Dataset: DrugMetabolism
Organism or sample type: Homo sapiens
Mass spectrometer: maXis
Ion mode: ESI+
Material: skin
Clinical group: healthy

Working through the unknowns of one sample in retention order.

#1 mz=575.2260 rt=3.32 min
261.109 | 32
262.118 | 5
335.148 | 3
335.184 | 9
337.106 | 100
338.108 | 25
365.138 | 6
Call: Best ion formula, uncertain: C31H36NaO9+. Estimated probability 0.60.

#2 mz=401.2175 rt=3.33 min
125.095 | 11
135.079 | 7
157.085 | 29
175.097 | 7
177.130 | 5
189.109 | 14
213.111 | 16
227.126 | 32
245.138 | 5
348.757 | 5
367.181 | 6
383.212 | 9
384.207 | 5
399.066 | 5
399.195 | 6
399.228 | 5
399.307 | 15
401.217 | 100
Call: Best ion formula, uncertain: C20H33O8+. Another ion of the same compound would help confirm this. Estimated probability 0.89.
Assigned peaks: 401.217 C20H33O8+ precursor; 245.138 C12H21O5+; 227.126 C12H19O4+; 213.111 C11H17O4+; 189.109 C9H17O4+; 175.097 C8H15O4+; 157.085 C8H13O3+; 135.079 C9H11O+; 125.095 C8H13O+

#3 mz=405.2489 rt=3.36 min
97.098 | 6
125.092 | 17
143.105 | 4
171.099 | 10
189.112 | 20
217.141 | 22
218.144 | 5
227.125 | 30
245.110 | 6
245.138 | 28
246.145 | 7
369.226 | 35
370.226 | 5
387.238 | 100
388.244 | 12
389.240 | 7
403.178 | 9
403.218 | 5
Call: Best ion formula, uncertain: C20H37O8+.
Assigned peaks: 387.238 C20H35O7+ (H2O lost); 369.226 C20H33O6+ (2 H2O lost); 245.138 C12H21O5+; 227.125 C12H19O4+; 217.141 C11H21O4+; 189.112 C9H17O4+; 171.099 C9H15O3+

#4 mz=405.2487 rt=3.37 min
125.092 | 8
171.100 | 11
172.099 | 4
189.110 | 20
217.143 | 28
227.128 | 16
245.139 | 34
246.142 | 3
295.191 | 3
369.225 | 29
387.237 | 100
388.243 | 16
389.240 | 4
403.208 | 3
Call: Best ion formula, uncertain: C20H37O8+.
Assigned peaks: 387.237 C20H35O7+ (H2O lost); 369.225 C20H33O6+ (2 H2O lost); 245.139 C12H21O5+; 227.128 C12H19O4+; 217.143 C11H21O4+; 189.110 C9H17O4+; 171.100 C9H15O3+

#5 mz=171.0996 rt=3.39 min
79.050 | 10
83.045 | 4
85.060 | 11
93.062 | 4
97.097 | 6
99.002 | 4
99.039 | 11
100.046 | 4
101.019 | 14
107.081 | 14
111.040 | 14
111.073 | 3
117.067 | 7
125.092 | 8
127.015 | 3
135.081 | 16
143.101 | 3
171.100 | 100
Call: The ion is C9H15O3+. A better scan would help confirm this.

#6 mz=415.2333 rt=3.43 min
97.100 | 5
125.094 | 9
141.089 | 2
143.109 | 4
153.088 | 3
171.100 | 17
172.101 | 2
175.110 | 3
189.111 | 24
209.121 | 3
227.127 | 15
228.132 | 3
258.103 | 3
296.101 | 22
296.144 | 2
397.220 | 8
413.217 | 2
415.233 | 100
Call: Best ion formula, uncertain: C21H35O8+.
Assigned peaks: 415.233 C21H35O8+ precursor; 397.220 C21H33O7+ (H2O lost); 227.127 C12H19O4+; 189.111 C9H17O4+; 175.110 C12H15O+; 171.100 C9H15O3+; 141.089 C8H13O2+; 97.100 C7H13+

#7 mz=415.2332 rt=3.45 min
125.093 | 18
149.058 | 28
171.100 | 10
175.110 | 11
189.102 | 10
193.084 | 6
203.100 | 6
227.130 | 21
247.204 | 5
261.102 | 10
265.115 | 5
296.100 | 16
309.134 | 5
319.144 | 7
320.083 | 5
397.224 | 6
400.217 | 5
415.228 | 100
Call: The ion is C21H35O8+. A better scan would help confirm this.

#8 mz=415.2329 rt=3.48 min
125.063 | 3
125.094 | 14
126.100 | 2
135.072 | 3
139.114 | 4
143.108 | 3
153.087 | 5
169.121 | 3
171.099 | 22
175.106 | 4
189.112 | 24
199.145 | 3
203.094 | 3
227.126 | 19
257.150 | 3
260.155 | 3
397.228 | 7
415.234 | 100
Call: Best ion formula, uncertain: C21H35O8+.
Assigned peaks: 415.234 C21H35O8+ precursor; 227.126 C12H19O4+; 199.145 C15H19+; 189.112 C9H17O4+; 171.099 C9H15O3+; 169.121 C10H17O2+

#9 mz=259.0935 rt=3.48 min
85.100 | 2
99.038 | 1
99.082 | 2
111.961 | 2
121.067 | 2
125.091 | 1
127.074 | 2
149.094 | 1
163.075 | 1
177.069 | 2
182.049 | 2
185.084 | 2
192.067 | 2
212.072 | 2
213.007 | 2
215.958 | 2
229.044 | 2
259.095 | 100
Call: Best ion formula, uncertain: C13H16NaO4+. A better scan would help confirm this.

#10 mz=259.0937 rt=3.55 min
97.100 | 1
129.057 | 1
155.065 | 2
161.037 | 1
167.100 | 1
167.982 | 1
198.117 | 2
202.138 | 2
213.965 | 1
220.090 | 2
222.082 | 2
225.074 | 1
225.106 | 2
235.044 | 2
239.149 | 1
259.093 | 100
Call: Best ion formula, uncertain: C13H16NaO4+. A better scan would help confirm this.

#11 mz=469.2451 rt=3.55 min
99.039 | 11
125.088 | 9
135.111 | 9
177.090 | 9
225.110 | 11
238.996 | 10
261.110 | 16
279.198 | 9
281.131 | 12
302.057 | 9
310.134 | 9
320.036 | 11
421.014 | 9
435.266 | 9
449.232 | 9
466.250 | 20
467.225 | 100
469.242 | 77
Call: Fragments with one fitting formula: 135.111 C5H15N2O2+. No formula scored well. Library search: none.

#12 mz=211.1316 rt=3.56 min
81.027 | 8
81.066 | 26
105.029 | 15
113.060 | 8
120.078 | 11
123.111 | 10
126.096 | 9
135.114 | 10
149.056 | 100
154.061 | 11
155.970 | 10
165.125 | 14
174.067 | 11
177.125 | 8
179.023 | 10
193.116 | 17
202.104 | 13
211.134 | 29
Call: The ion is C12H19O3+. A better scan would help confirm this. Much of the strong signal is not assigned to this ion.

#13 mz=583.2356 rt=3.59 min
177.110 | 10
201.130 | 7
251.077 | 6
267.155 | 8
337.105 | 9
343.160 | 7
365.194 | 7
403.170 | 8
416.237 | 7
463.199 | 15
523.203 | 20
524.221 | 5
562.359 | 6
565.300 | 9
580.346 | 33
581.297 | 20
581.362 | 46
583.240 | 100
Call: Best ion formula, uncertain: C26H40NaO13+. A better scan would help confirm this.

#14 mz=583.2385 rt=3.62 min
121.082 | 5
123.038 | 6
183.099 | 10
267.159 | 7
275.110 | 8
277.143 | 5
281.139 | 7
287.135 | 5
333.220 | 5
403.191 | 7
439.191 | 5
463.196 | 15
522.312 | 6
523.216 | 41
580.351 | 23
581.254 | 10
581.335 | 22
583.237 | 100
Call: Best ion formula, uncertain: C26H40NaO13+. A better scan would help confirm this. Estimated probability 0.76.
Assigned peaks: 583.237 C26H40NaO13+ precursor; 287.135 C10H23O9+; 281.139 C15H21O5+; 277.143 C16H21O4+; 267.159 C15H23O4+; 183.099 C8H16NaO3+

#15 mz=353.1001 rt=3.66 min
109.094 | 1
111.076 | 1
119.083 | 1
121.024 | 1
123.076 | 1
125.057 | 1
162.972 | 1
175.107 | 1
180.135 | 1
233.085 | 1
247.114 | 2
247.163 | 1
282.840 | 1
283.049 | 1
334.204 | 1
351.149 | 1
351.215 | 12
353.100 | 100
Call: Best ion formula, uncertain: C18H18NaO6+. Another ion of the same compound would help confirm this.

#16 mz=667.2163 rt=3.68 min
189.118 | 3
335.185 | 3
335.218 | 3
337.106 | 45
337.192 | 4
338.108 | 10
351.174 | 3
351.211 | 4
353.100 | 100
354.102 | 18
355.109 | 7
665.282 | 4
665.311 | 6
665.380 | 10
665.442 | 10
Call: Tentative formulas, best first: C38H35O11+ (score 0.34, explains 72%). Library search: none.

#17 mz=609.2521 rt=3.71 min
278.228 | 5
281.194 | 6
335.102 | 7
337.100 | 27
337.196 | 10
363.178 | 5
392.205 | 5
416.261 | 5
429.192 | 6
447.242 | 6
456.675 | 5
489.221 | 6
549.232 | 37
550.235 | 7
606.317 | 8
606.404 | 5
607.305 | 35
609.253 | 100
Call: Best ion formula, uncertain: C28H42NaO13+. A better scan would help confirm this. Estimated probability 0.77.
Assigned peaks: 609.253 C28H42NaO13+ precursor; 429.192 C17H33O12+; 337.100 C9H21O13+; 281.194 C13H29O6+

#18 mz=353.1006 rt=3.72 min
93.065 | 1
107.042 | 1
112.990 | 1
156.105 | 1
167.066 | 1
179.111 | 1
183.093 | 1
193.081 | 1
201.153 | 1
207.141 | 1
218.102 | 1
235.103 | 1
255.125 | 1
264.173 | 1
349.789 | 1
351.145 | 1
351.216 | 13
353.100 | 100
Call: The ion is C18H18NaO6+. Another ion of the same compound would help confirm this.

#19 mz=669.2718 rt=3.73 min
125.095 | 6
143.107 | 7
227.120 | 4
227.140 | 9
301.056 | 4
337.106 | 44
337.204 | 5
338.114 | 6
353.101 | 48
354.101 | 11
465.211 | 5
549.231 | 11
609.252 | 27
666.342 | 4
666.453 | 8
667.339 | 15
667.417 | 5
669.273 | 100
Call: Mass differences fit C2H4O2 to 609.252. Tentative formulas, best first: C25H50O18P+ (score 0.10, explains 76%). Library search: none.

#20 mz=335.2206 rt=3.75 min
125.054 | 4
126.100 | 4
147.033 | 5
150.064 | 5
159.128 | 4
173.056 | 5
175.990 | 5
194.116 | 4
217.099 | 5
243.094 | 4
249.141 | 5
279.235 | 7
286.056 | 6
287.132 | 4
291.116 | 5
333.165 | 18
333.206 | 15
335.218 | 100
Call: Best ion formula, uncertain: C20H31O4+. A better scan would help confirm this.

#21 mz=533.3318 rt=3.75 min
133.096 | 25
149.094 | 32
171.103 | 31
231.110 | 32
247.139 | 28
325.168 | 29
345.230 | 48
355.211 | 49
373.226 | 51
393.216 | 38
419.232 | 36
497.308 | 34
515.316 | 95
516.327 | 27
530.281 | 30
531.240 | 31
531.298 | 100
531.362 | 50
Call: Best ion formula, uncertain: C27H49O10+. A better scan would help confirm this.

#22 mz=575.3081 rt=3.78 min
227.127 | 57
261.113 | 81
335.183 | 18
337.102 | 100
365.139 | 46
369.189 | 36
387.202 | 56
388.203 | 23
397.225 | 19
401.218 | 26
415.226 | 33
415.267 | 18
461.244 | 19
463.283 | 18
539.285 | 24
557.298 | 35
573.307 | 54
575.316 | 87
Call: Mass differences fit H2O to 557.298, 2 H2O to 539.285. No formula scored well. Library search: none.

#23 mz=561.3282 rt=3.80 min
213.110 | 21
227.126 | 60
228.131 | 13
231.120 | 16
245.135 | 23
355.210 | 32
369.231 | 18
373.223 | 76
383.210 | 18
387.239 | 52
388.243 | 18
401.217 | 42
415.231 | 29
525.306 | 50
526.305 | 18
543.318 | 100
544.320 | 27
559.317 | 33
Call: Best ion formula, uncertain: C28H49O11+.
Assigned peaks: 543.318 C28H47O10+ (H2O lost); 525.306 C28H45O9+ (2 H2O lost); 415.231 C21H35O8+; 401.217 C20H33O8+; 387.239 C20H35O7+; 373.223 C19H33O7+; 355.210 C19H31O6+; 245.135 C12H21O5+; 231.120 C11H19O5+; 227.126 C12H19O4+; 213.110 C11H17O4+

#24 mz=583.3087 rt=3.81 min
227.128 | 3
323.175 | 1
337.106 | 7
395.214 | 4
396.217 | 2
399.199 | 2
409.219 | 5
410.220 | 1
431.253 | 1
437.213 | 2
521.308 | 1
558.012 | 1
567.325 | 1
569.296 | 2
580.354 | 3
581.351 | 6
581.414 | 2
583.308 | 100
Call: Best ion formula, uncertain: C28H48NaO11+. Another ion of the same compound would help confirm this.

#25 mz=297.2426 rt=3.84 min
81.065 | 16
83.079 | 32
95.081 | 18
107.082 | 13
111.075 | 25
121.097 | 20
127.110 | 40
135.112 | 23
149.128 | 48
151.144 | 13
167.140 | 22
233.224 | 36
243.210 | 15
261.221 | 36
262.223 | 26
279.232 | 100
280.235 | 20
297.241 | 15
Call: The ion is C18H33O3+. A better scan would help confirm this. Much of the strong signal is not assigned to this ion.
